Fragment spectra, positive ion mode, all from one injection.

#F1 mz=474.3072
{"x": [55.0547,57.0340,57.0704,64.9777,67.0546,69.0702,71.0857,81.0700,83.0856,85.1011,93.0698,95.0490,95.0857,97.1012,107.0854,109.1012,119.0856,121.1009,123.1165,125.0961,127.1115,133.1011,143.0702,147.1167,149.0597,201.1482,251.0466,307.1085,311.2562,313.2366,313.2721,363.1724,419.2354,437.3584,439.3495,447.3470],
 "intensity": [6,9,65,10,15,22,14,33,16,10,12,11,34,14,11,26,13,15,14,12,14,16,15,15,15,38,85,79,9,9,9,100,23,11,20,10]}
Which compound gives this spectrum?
Likely formula C24H40O8 ([M+NH4]+, ion C24H44NO8+). Class: Carboxylic acids and derivatives. A better scan would help confirm this. Observed at 5.1 min.
Assigned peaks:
- m/z 313.2721 C19H37O3+
- m/z 313.2366 C18H33O4+
- m/z 201.1482 C11H21O3+
- m/z 149.0597 C9H9O2+
- m/z 147.1167 C11H15+
- m/z 143.0702 C7H11O3+
- m/z 133.1011 C10H13+
- m/z 127.1115 C8H15O+
- m/z 123.1165 C9H15+
- m/z 119.0856 C9H11+
- m/z 109.1012 C8H13+
- m/z 107.0854 C8H11+
- m/z 97.1012 C7H13+
- m/z 95.0857 C7H11+
- m/z 95.0490 C6H7O+
- m/z 93.0698 C7H9+
- m/z 85.1011 C6H13+
- m/z 83.0856 C6H11+
- m/z 81.0700 C6H9+
- m/z 71.0857 C5H11+
- m/z 69.0702 C5H9+
- m/z 67.0546 C5H7+
- m/z 57.0704 C4H9+
- m/z 57.0340 C3H5O+
- m/z 55.0547 C4H7+
Chance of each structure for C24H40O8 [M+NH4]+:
- CC(C)COC(=O)C1C(C(=O)OCC(C)C)C(C(=O)OCC(C)C)C1C(=O)OCC(C)C (0.11)
- CCCCOC(=O)C1C(C(=O)OCCCC)C(C(=O)OCCCC)C1C(=O)OCCCC (in silico) (0.04)
- other (0.85)

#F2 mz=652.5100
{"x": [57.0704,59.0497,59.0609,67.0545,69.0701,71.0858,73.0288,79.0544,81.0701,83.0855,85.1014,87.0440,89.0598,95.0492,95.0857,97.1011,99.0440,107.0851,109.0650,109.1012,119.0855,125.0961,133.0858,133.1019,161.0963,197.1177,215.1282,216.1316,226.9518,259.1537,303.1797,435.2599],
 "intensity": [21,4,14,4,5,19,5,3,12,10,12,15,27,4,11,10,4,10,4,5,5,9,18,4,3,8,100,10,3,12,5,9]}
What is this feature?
Fragments with one fitting formula: 109.1012 C8H13+, 107.0851 C8H11+, 97.1011 C7H13+, 95.0857 C7H11+, 89.0598 C4H9O2+, 87.0440 C4H7O2+, 85.1014 C6H13+, 83.0855 C6H11+, 81.0701 C6H9+, 73.0288 C3H5O2+, 71.0858 C5H11+, 59.0609 C2H7N2+, 57.0704 C4H9+. No formula scored well. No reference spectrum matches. Observed at 5.1 min.

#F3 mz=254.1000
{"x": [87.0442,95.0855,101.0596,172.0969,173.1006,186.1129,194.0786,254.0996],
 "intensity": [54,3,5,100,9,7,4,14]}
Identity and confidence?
[M+Na]+ of C10H17NO5; best candidate, uncertain: 2-[acetyl(2-acetyloxyethyl)amino]ethyl acetate, CC(=O)OCCN(CCOC(C)=O)C(C)=O. Class: Carboxylic acids and derivatives. Observed at 5.1 min.
Assigned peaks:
- m/z 254.0996 precursor
- m/z 194.0786 C8H13NNaO3+ (loss of C2H4O2)
- m/z 186.1129 C9H16NO3+ (loss of CHNaO2)
- m/z 172.0969 C8H14NO3+ (loss of C2H3NaO2)
- m/z 101.0596 C5H9O2+
- m/z 87.0442 C4H7O2+
Chance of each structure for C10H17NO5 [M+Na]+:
- 2-[acetyl(2-acetyloxyethyl)amino]ethyl acetate, CC(=O)OCCN(CCOC(C)=O)C(C)=O (0.64)
- other (0.36)

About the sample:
Organism or sample type: Homo sapiens
Mass spectrometer: Q Exactive
This injection: extract: ethanol-water (9:1); material: arm skin swab; method: C18 reverse phase, positive ESI, Q Exactive
